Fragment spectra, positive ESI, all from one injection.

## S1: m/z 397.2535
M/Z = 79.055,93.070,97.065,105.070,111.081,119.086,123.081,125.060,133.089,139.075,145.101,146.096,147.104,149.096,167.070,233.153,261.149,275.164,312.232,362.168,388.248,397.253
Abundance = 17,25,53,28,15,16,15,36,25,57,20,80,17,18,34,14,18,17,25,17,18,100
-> Low-mass fragments fit 149.096 C10H13O+, 146.096 C10H12N+, 125.060 C7H9O2+, 123.081 C8H11O+, 119.086 C9H11+, 111.081 C7H11O+, 105.070 C8H9+, 97.065 C6H9O+, 93.070 C7H9+. No confident formula. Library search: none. RT 415 s.

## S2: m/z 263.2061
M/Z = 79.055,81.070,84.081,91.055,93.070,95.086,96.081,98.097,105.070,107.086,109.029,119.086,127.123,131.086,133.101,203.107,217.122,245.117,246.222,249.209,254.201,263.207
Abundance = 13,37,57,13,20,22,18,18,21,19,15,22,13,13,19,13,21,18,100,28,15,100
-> Low-mass fragments fit 127.123 C7H15N2+. No confident formula. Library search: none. RT 402 s.

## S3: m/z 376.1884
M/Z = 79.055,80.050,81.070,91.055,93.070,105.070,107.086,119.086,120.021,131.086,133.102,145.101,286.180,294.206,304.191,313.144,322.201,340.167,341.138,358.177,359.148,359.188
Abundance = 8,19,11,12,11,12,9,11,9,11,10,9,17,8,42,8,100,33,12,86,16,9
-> Low-mass fragments fit 131.086 C10H11+, 119.086 C9H11+, 107.086 C8H11+, 105.070 C8H9+, 93.070 C7H9+, 91.055 C7H7+, 81.070 C6H9+. No confident formula. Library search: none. RT 396 s.

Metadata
Source given for the study: environmental samples
Mass spectrometer: Q Exactive
Preparation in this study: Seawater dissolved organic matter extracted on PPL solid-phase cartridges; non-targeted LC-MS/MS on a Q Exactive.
Extract: PPL solid-phase extraction
Material: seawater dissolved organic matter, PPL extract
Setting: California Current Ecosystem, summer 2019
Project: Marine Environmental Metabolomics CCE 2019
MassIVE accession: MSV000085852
